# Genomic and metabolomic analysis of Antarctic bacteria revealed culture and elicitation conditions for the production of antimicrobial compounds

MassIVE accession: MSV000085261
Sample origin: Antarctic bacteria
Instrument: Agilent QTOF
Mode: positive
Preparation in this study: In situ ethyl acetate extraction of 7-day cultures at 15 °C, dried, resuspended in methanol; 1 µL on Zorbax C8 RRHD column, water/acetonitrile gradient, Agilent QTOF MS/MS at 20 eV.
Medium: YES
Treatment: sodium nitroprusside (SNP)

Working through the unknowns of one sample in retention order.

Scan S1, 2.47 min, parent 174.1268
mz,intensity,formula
51.0227,899,C4H3+
52.0265,121,
63.0220,374,C5H3+
64.0167,101,C4H2N+
65.0369,999,C5H5+
74.0152,73,
77.0379,761,C6H5+
78.0337,82,C5H4N+
78.0445,177,
89.0367,890,C7H5+
90.0472,272,
91.0525,281,C7H7+
101.0446,141,
102.0421,178,
103.0545,73,C8H7+
106.0623,72,
115.0532,609,C9H7+
116.0519,258,
117.0567,131,
128.0624,91,
130.0617,105,
141.0551,157,
-> [M+H]+ of C12H15N; best candidate, uncertain: 2,2,4-Trimethyl-1,2-dihydroquinoline, CC1=CC(C)(C)Nc2ccccc21. Confidence 0.55.
Ranked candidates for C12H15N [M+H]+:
  2,2,4-Trimethyl-1,2-dihydroquinoline, CC1=CC(C)(C)Nc2ccccc21 55%
  other 45%

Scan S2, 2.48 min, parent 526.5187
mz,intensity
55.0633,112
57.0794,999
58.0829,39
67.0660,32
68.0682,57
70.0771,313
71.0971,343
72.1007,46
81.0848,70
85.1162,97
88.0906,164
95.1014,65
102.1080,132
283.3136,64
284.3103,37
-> Composition C33H68NO3+; not identified further. This scan alone may not settle the call. Much of the strong signal is not assigned to this ion.

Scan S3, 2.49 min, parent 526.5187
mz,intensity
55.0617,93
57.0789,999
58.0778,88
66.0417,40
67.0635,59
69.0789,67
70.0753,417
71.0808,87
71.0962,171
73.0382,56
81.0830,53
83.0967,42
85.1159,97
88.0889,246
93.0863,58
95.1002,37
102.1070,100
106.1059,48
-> Composition C33H68NO3+; not identified further. This scan alone may not settle the call. Much of the strong signal is not assigned to this ion.

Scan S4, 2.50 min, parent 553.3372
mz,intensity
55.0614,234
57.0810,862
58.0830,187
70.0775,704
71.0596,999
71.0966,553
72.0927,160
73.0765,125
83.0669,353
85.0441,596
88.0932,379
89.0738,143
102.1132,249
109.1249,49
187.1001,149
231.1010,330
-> Tentative composition C28H50NaO9+. Another ion of the same compound would help confirm this. Much of the strong signal is not assigned to this ion.

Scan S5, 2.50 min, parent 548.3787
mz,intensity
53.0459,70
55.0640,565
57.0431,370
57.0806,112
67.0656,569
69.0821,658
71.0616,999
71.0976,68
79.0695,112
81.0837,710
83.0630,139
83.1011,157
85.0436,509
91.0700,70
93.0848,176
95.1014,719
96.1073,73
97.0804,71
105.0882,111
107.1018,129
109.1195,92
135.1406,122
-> Tentative composition C28H54NO9+. This scan alone may not settle the call. Much of the strong signal is not assigned to this ion.

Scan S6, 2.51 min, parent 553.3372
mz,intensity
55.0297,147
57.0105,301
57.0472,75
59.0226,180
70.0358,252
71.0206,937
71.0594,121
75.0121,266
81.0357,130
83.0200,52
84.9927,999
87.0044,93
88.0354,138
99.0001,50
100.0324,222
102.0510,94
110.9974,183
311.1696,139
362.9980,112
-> Tentative composition C28H50NaO9+. Another ion of the same compound would help confirm this. Much of the strong signal is not assigned to this ion.

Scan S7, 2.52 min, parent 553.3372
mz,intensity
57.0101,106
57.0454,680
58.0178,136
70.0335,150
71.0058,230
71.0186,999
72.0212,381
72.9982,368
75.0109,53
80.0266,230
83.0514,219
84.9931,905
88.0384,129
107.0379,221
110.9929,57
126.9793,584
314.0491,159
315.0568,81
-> Tentative composition C28H50NaO9+. Another ion of the same compound would help confirm this. Much of the strong signal is not assigned to this ion.

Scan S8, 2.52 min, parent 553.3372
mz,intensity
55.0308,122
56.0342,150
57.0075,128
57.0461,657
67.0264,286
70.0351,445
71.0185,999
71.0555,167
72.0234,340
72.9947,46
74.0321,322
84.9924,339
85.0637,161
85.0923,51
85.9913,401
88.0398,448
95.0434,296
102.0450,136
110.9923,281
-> Tentative composition C28H50NaO9+. Another ion of the same compound would help confirm this. Much of the strong signal is not assigned to this ion.

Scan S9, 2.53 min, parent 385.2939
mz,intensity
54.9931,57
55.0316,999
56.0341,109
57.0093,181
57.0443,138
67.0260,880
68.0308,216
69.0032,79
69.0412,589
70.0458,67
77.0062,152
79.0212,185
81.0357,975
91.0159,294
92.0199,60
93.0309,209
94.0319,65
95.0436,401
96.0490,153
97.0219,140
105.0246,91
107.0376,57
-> Low-mass fragments fit 57.0443 C2H5N2+. No formula scored well. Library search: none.

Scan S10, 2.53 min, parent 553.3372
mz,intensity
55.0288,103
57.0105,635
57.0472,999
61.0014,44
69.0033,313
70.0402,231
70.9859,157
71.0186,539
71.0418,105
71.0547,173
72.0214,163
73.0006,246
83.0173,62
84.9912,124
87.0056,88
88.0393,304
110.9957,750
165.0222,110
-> Tentative composition C28H50NaO9+. Another ion of the same compound would help confirm this. Much of the strong signal is not assigned to this ion.

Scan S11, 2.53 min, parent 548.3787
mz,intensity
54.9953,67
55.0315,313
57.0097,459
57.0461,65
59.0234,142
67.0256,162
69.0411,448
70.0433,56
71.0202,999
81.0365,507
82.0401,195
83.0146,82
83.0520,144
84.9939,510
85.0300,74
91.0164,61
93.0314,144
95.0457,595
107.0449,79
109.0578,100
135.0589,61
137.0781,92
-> Tentative composition C28H54NO9+. This scan alone may not settle the call. Much of the strong signal is not assigned to this ion.

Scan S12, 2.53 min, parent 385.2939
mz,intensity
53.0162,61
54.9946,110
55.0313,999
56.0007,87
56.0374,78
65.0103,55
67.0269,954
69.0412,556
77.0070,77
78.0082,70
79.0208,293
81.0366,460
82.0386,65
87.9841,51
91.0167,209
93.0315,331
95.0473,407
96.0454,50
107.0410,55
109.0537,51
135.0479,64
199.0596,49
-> Tentative composition C20H42NaO5+. Another ion of the same compound would help confirm this. Much of the strong signal is not assigned to this ion.

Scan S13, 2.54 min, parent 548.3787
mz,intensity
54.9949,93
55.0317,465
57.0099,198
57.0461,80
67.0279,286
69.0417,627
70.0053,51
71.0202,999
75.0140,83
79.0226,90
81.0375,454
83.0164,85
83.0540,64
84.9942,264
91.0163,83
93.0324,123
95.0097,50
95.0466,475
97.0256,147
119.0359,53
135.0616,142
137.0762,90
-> Tentative composition C28H54NO9+. This scan alone may not settle the call. Much of the strong signal is not assigned to this ion.

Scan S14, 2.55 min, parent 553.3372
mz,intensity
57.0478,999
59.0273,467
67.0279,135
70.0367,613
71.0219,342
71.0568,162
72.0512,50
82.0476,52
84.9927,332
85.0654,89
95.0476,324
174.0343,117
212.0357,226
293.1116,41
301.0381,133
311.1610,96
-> Tentative composition C28H50NaO9+. Another ion of the same compound would help confirm this. Much of the strong signal is not assigned to this ion.

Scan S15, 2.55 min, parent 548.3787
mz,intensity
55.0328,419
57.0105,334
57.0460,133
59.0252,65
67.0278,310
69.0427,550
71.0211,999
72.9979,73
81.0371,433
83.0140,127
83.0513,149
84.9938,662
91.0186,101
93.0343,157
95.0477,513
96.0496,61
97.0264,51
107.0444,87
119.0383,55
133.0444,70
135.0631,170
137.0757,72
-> Tentative composition C28H54NO9+. This scan alone may not settle the call. Much of the strong signal is not assigned to this ion.

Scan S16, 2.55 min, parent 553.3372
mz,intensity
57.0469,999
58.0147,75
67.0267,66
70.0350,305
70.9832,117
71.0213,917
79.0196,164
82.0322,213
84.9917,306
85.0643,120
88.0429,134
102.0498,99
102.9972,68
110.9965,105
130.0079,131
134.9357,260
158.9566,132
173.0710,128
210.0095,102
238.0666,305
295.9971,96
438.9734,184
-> Tentative composition C28H50NaO9+. Another ion of the same compound would help confirm this. Much of the strong signal is not assigned to this ion.

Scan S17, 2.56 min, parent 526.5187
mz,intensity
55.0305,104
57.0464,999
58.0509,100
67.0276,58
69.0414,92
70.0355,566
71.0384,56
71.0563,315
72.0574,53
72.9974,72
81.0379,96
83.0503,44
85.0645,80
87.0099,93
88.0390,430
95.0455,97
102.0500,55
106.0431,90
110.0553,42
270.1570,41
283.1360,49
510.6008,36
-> Composition C33H68NO3+; not identified further. This scan alone may not settle the call. Much of the strong signal is not assigned to this ion.

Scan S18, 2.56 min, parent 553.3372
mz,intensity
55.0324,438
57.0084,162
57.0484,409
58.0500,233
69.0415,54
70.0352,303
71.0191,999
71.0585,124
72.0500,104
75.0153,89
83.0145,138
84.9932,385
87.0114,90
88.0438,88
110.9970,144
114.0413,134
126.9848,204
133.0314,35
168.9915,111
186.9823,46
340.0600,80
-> Tentative composition C28H50NaO9+. Another ion of the same compound would help confirm this. Much of the strong signal is not assigned to this ion.

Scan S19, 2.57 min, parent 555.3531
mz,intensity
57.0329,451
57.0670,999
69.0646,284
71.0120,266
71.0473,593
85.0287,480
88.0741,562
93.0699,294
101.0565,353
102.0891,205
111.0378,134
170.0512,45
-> Tentative composition C28H52NaO9+. Another ion of the same compound would help confirm this.

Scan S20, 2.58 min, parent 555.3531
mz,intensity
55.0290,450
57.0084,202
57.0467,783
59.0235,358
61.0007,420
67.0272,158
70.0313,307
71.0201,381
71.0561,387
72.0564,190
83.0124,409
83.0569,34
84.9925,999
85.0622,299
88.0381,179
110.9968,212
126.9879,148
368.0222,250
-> Tentative composition C28H52NaO9+. Another ion of the same compound would help confirm this. Much of the strong signal is not assigned to this ion.

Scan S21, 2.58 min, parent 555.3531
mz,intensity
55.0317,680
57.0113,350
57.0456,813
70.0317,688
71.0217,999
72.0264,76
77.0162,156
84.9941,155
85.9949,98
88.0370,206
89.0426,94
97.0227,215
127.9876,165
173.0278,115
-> Tentative composition C28H52NaO9+. Another ion of the same compound would help confirm this. Much of the strong signal is not assigned to this ion.

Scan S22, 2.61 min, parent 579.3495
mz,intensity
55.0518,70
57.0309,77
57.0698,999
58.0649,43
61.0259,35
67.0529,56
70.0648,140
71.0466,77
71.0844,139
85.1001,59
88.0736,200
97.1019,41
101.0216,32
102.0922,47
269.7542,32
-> Low-mass fragments fit 85.1001 C6H13+, 71.0844 C5H11+, 70.0648 C4H8N+, 57.0698 C4H9+. No formula scored well. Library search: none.
